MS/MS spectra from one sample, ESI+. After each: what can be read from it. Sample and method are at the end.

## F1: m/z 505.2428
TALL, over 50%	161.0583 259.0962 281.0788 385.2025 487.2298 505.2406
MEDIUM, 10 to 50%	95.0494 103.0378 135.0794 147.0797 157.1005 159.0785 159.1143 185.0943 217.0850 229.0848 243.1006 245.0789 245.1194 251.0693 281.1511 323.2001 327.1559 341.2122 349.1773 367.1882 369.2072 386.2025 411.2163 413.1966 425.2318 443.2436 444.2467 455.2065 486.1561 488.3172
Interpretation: The ion is C27H37O9+. This scan alone may not settle the call. Observed at 5.0 min.
Fragment ions: 95.0494 C6H7O+; 103.0378 C4H7O3+; 135.0794 C9H11O+; 147.0797 C10H11O+; 157.1005 C12H13+; 161.0583 C10H9O2+; 185.0943 C13H13O+; 217.0850 C13H13O3+; 229.0848 C14H13O3+; 243.1006 C15H15O3+; 245.0789 C14H13O4+; 251.0693 C16H11O3+; 259.0962 C15H15O4+; 281.1511 C19H21O2+; 323.2001 C22H27O2+; 327.1559 C20H23O4+; 367.1882 C23H27O4+; 411.2163 C25H31O5+ (C2H6O4 lost); 425.2318 C26H33O5+ (CH4O4 lost); 443.2436 C26H35O6+ (CH2O3 lost); 455.2065 C26H31O7+ (CH6O2 lost); 487.2298 C27H35O8+ (H2O lost); 505.2406 C27H37O9+ (precursor)

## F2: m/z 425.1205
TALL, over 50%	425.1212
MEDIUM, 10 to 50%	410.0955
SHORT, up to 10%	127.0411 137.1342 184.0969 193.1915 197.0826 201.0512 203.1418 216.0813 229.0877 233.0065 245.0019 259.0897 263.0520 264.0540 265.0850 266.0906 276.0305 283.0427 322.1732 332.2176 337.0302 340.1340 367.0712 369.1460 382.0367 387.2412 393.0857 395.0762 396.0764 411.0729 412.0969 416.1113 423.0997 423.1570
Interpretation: Ion C21H22NaO8+, likely [M+Na]+ of C21H22O8; structure open. Observed at 5.1 min.

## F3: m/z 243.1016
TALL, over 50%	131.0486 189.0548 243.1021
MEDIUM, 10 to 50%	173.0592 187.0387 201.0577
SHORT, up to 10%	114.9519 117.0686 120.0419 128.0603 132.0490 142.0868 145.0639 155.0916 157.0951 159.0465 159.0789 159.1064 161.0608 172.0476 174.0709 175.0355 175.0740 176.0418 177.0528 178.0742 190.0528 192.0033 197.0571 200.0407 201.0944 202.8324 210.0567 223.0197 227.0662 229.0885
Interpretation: Ion C15H15O3+, likely [M+H]+ of C15H14O3; structure open. This scan alone may not settle the call. Observed at 5.1 min.
Possible structures (probability): Auraptenol, C=C(C)C(O)Cc1c(OC)ccc2ccc(=O)oc12 as [M+H-H2O]+ (12%); Meranzin, COc1ccc2ccc(=O)oc2c1CC(O)C(C)(C)O as [M+H-2H2O]+ (4%); other (84%)
Fragment ions: 117.0686 C9H9+; 131.0486 C9H7O+; 145.0639 C10H9O+ (C5H6O2 lost); 159.0789 C11H11O+ (C4H4O2 lost); 173.0592 C11H9O2+ (C4H6O lost); 177.0528 C10H9O3+ (C5H6 lost); 187.0387 C11H7O3+ (C4H8 lost); 189.0548 C11H9O3+ (C4H6 lost); 243.1021 C15H15O3+ (precursor)

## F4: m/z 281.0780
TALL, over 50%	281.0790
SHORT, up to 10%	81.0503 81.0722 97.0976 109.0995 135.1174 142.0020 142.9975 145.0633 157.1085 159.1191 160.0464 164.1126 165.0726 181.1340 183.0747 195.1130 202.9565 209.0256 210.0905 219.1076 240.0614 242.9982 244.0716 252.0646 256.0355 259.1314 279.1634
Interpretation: Best ion formula, uncertain: C15H14NaO4+. This scan alone may not settle the call. Observed at 5.1 min.

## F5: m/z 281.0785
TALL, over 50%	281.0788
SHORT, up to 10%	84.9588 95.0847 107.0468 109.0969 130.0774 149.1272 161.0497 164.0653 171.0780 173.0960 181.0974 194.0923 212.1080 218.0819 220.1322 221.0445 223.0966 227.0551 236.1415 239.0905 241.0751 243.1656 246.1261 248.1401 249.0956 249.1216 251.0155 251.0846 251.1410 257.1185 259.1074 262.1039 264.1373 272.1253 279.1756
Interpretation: Best ion formula, uncertain: C15H14NaO4+. This scan alone may not settle the call. Observed at 5.2 min.

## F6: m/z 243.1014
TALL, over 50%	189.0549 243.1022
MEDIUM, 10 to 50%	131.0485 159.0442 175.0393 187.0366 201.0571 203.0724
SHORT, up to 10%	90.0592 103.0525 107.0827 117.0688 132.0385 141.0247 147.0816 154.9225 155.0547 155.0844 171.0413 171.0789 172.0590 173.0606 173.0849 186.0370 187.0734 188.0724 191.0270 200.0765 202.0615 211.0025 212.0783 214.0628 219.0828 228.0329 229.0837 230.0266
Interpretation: Ion C15H15O3+, likely [M+H]+ of C15H14O3; structure open. Class: Coumarins and derivatives. Observed at 5.2 min.
Possible structures (probability): Meranzin, COc1ccc2ccc(=O)oc2c1CC(O)C(C)(C)O as [M+H-2H2O]+ (9%); Auraptenol, C=C(C)C(O)Cc1c(OC)ccc2ccc(=O)oc12 as [M+H-H2O]+ (6%); 8-(2,3-dihydroxypentyl)-7-methoxychromen-2-one, CCC(O)C(O)Cc1c(OC)ccc2ccc(=O)oc12 as [M+H-2H2O]+ (4%); Micromarin F, COc1ccc2ccc(=O)oc2c1CC=C(C)CO as [M+H-H2O]+ (4%); other (77%)
Fragment ions: 117.0688 C9H9+; 131.0485 C9H7O+; 155.0844 C12H11+ (C3H4O3 lost); 159.0442 C10H7O2+ (C5H8O lost); 171.0789 C12H11O+ (C3H4O2 lost); 187.0734 C12H11O2+ (C3H4O lost); 189.0549 C11H9O3+ (C4H6 lost); 229.0837 C14H13O3+ (CH2 lost); 243.1022 C15H15O3+ (precursor)

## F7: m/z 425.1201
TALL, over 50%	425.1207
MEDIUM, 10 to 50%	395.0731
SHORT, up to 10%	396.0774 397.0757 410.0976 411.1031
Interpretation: Likely Nobiletin, COc1ccc(-c2cc(=O)c3c(OC)c(OC)c(OC)c(OC)c3o2)cc1OC (C21H22O8, [M+Na]+). Class: Flavonoids. Observed at 5.2 min.
Possible structures for C21H22O8 [M+Na]+ (probability): Nobiletin, COc1ccc(-c2cc(=O)c3c(OC)c(OC)c(OC)c(OC)c3o2)cc1OC (72%); other (28%)
Fragment ions: 395.0731 C19H16NaO8+ (C2H6 lost); 410.0976 C20H19NaO8+•; 425.1207 C21H22NaO8+ (precursor)

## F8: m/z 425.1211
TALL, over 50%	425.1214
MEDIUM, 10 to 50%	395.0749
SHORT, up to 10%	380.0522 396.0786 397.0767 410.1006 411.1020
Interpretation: The ion is C21H22NaO8+. This scan alone may not settle the call. Observed at 5.2 min.

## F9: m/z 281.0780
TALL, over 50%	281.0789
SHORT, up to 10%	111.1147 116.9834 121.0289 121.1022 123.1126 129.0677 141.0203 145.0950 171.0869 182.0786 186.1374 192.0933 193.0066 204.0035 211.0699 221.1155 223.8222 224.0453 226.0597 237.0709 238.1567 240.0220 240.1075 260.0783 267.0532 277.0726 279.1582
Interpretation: The ion is C15H14NaO4+. This ion alone may not settle the call. Observed at 5.4 min.

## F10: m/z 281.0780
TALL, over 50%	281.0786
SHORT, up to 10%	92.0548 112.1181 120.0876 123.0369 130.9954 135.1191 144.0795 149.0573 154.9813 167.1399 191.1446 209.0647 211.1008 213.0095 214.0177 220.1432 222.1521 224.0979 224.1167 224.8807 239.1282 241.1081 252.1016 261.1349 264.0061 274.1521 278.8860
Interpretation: The ion is C15H14NaO4+. This ion alone may not settle the call. Observed at 5.4 min.

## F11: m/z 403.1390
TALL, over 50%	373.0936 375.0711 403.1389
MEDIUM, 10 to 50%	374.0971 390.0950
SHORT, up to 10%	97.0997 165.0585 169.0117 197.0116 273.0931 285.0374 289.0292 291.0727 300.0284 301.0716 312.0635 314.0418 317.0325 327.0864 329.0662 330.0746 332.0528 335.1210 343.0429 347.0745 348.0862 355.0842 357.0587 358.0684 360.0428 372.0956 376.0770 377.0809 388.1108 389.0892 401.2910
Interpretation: The ion is C21H23O8+. Observed at 5.4 min.

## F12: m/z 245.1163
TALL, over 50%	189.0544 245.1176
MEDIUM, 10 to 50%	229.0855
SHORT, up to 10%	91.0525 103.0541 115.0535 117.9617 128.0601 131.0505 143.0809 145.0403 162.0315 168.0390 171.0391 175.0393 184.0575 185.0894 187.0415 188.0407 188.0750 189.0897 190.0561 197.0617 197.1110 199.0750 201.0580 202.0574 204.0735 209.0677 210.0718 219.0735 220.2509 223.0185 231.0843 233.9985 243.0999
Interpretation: Ion C15H17O3+, likely [M+H]+ of C15H16O3; structure open. Class: Coumarins and derivatives. Observed at 5.4 min.
Possible structures for C15H16O3 [M+H]+ (probability): Osthole, COc1ccc2ccc(=O)oc2c1CC=C(C)C (12%); 7-methoxy-8-pent-2-enylchromen-2-one, CCC=CCc1c(OC)ccc2ccc(=O)oc12 (4%); other (84%)
Fragment ions: 103.0541 C8H7+; 115.0535 C9H7+; 175.0393 C10H7O3+ (C5H10 lost); 189.0544 C11H9O3+ (C4H8 lost); 229.0855 C14H13O3+ (CH4 lost); 245.1176 C15H17O3+ (precursor)

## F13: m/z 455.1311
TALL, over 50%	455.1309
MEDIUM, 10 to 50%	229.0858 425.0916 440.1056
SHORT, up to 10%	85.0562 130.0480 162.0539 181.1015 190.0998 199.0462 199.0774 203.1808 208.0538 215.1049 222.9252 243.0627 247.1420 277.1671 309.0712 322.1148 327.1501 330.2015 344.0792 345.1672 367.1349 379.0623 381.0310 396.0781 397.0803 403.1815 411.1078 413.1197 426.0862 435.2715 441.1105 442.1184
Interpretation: Best ion formula, uncertain: C22H24NaO9+. Observed at 5.5 min.
Fragment ions: 181.1015 C14H13+; 215.1049 C14H15O2+; 229.0858 C14H13O3+; 309.0712 C16H14NaO5+; 413.1197 C20H22NaO8+ (C2H2O lost); 440.1056 C21H21NaO9+•; 455.1309 C22H24NaO9+ (precursor)

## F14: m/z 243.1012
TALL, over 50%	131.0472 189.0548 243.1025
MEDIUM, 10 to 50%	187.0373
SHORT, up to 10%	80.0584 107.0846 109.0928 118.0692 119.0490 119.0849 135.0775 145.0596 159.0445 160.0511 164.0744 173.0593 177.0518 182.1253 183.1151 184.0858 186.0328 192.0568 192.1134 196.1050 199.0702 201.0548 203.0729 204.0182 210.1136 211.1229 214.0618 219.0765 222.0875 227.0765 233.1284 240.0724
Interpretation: Precursor loses C3H6 to 201.0548, C4H8 to 187.0373. Low-mass fragments fit 107.0846 C8H11+. Formula: undetermined. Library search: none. Observed at 5.5 min.

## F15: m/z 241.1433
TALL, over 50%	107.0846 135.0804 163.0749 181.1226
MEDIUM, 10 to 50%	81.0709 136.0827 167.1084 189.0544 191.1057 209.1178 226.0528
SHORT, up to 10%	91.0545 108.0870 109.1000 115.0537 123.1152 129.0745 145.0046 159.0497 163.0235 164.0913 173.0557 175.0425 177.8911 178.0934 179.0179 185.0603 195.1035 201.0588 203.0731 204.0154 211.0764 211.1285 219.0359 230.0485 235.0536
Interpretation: Best ion formula, uncertain: C13H21O4+. This scan alone may not settle the call. Observed at 5.6 min.
Fragment ions: 91.0545 C7H7+; 107.0846 C8H11+; 109.1000 C8H13+; 115.0537 C9H7+; 135.0804 C9H11O+; 163.0749 C10H11O2+ (C3H10O2 lost); 181.1226 C11H17O2+ (C2H4O2 lost); 191.1057 C12H15O2+ (CH6O2 lost)

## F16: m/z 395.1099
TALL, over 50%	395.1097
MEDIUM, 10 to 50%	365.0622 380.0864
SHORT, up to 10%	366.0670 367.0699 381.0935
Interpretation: Likely Tangeritin, COc1ccc(-c2cc(=O)c3c(OC)c(OC)c(OC)c(OC)c3o2)cc1 or a close isomer (C20H20O7, [M+Na]+). Class: Flavonoids. Observed at 5.7 min.
Possible structures for C20H20O7 [M+Na]+ (probability): Tangeritin, COc1ccc(-c2cc(=O)c3c(OC)c(OC)c(OC)c(OC)c3o2)cc1 (40%); 5,6,7,8-tetramethoxy-2-(2-methoxyphenyl)chromen-4-one, COc1ccccc1-c1cc(=O)c2c(OC)c(OC)c(OC)c(OC)c2o1 (5%); Sinensetin, COc1ccc(-c2cc(=O)c3c(OC)c(OC)c(OC)cc3o2)cc1OC (4%); other (51%)
Fragment ions: 365.0622 C18H14NaO7+ (C2H6 lost); 380.0864 C19H17NaO7+•; 381.0935 C19H18NaO7+ (CH2 lost); 395.1097 C20H20NaO7+ (precursor)

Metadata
Organism: Citrus sinensis
Mass spectrometer: maXis 4G
Study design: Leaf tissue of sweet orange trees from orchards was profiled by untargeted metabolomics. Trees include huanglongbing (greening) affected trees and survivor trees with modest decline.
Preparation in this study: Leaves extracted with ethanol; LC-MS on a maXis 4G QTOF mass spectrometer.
Extract: ethanol
Material: leaf
Method: maXis 4G LC-MS
Dataset: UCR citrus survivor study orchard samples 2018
